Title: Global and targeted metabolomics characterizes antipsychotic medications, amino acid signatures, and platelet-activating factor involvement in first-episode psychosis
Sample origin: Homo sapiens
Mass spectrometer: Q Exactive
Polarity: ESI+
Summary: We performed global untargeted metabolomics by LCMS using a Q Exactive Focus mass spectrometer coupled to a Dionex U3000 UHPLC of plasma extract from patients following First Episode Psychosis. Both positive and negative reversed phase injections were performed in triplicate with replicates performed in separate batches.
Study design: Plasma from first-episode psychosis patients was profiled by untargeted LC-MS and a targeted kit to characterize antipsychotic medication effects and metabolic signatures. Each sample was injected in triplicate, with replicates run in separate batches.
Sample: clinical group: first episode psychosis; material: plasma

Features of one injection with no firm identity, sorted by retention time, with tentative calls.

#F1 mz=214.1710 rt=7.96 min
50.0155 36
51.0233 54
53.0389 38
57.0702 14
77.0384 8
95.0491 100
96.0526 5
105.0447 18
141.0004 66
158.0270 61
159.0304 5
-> No formula scored well. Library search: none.

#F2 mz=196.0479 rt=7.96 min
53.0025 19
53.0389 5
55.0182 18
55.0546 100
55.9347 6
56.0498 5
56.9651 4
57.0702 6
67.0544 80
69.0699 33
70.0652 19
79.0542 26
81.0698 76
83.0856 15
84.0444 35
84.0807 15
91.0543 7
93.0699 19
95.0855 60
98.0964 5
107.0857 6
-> Fragments with one fitting formula: 91.0543 C7H7+, 84.0444 C4H6NO+, 56.0498 C3H6N+, 55.0182 C3H3O+, 53.0389 C4H5+. Commonly read as 84.0444 (glutamate or glutamine fragment), though other structures fit. No formula scored well. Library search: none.

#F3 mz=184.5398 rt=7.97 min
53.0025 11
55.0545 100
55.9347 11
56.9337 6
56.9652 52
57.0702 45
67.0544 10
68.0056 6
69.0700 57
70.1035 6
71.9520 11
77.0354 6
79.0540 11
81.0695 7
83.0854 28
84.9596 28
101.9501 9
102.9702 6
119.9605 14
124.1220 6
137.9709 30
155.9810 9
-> No formula scored well. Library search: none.

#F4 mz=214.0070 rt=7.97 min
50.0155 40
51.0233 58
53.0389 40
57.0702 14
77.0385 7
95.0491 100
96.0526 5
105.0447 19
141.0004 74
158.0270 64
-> No formula scored well. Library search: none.

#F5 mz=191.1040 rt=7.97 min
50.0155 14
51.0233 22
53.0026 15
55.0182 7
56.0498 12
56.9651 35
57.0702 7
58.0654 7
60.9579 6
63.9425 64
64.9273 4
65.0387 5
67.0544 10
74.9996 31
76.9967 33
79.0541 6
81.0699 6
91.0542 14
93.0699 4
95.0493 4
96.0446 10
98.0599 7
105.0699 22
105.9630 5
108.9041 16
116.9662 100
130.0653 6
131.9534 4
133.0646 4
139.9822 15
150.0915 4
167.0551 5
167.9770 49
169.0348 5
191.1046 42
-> Fragments with one fitting formula: 130.0653 C9H8N+, 98.0599 C5H8NO+, 81.0699 C6H9+, 79.0541 C6H7+, 67.0544 C5H7+, 58.0654 C3H8N+, 57.0702 C4H9+, 56.0498 C3H6N+, 55.0182 C3H3O+, 51.0233 C4H3+. No formula scored well. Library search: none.

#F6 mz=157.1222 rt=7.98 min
50.0155 33 C4H2+•
51.0233 27 C4H3+
53.0389 41 C4H5+
77.0385 14 C6H5+ loss of C3H12O2
95.0491 100 C6H7O+ loss of C3H10O
97.0076 17
105.0447 18
106.9920 4
125.0025 12
141.0004 36
-> Ion C9H17O2+, likely [M+H]+ of C9H16O2; structure open.

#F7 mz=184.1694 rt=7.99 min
50.0154 1
51.0234 2 C4H3+
53.0026 1 C3HO+
53.0389 1 C4H5+
55.0181 2 C3H3O+
55.0545 18 C4H7+
55.9347 8
56.9425 1
56.9650 8
57.0702 7 C4H9+
65.9760 1
67.0543 1 C5H7+
69.0700 13 C5H9+
71.9520 2
72.0446 1 C3H6NO+
72.9371 8
79.0538 1 C6H7+
80.9674 1
81.0698 4 C6H9+
82.0650 1 C5H8N+
83.0855 5 C6H11+
84.9596 5
90.9478 4
93.0698 1 C7H9+ loss of C4H13NO
95.0491 2 C6H7O+ loss of C5H15N
101.9499 4
102.0914 2 C5H12NO+ loss of C6H10
105.0331 1
113.9637 2
119.9602 1
131.9741 2
137.9708 8
155.9818 1
159.9693 1
162.0069 1
184.1696 100 C11H22NO+ (precursor)
-> Ion C11H22NO+, likely [M+H]+ of C11H21NO; structure open.
Ranked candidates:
  azacyclododecan-2-one, O=C1CCCCCCCCCCN1 as [M+H]+ 0.12
  11-aminoundecanoicacid, NCCCCCCCCCCC(=O)O as [M+H-H2O]+ 0.04
  none of these 0.84

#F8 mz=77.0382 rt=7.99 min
50.0155 46 C4H2+•
51.0233 100 C4H3+ loss of C2H2
53.0026 7
53.0389 12
55.9346 18
72.9372 10
77.0386 15 C6H5+ (precursor)
-> Best ion formula, uncertain: C6H5+.
Ranked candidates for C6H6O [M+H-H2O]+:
  Phenol, Oc1ccccc1 0.40
  none of these 0.60

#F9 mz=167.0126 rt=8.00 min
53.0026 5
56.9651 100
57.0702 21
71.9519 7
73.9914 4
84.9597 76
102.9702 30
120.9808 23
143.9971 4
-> Reads as inorganic or metal-containing ion.

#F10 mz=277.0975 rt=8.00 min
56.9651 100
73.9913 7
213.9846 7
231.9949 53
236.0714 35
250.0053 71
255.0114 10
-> Probably not a sample metabolite as such: calcium adduct ion, CaC14H18N2Na+.

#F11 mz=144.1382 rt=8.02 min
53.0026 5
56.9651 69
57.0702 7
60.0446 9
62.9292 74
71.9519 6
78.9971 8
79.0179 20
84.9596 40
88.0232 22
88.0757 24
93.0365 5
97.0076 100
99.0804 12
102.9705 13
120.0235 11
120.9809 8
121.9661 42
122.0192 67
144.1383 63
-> Ion C8H18NO+, likely [M+H]+ of C8H17NO; structure open. Much of the strong signal is not assigned to this ion.

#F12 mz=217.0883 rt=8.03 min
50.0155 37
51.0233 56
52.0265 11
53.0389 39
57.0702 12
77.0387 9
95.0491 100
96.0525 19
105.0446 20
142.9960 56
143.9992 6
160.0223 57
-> Fragments with one fitting formula: 95.0491 C6H7O+, 57.0702 C4H9+, 53.0389 C4H5+, 51.0233 C4H3+. No formula scored well. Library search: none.

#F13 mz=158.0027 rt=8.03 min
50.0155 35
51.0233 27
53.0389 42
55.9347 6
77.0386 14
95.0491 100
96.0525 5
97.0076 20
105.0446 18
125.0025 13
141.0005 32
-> Fragments with one fitting formula: 51.0233 C4H3+. No formula scored well. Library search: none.

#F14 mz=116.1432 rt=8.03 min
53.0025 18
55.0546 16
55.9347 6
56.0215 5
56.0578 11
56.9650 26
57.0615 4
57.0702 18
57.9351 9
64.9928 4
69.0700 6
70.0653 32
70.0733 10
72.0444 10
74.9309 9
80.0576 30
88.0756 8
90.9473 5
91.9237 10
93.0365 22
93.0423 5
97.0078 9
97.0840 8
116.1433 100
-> Losses from the precursor: C3H9N to 57.0702. Fragments with one fitting formula: 57.0702 C4H9+. No formula scored well. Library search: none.

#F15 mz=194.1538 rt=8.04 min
50.0153 2 C4H2+•
51.0233 3 C4H3+
53.0388 3 C4H5+
55.0183 2 C3H3O+
55.0546 5 C4H7+
56.0498 2 C3H6N+
56.9651 2
58.0654 3 C3H8N+
66.9387 2
67.0543 9 C5H7+
69.0698 2 C5H9+
70.0653 3 C4H8N+
79.0541 7 C6H7+
81.0699 5 C6H9+
84.0447 2 C4H6NO+
84.0808 3 C5H10N+
91.0541 2 C7H7+
93.0699 3 C7H9+
95.0491 3 C6H7O+ loss of C6H13N
95.0854 2 C7H11+ loss of C5H9NO
98.0598 2 C5H8NO+ loss of C7H12
107.0491 6 C7H7O+ loss of C5H13N
135.0441 5
167.0691 2
194.1540 100 C12H20NO+ (precursor)
-> Ion C12H20NO+, likely [M+H]+ of C12H19NO; structure open.
Ranked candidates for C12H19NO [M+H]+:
  1-azatricyclo[7.3.1.05,13]tridecan-2-one, O=C1CCC2CCCC3CCCN1C32 0.17
  none of these 0.83

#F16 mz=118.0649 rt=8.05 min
50.0155 37 C4H2+•
51.0233 74 C4H3+ loss of C4H5N
53.0026 8
53.0389 35 C4H5+ loss of C4H3N
56.9650 7
58.0654 27
59.0732 5
65.0023 8
72.0807 5
77.0385 21 C6H5+ loss of C2H3N
91.0542 9 C7H7+ loss of HCN
95.0491 88
96.0525 7
105.0446 14
118.0650 100 C8H8N+ (precursor)
-> Ion formula C8H8N+; adduct and structure open.
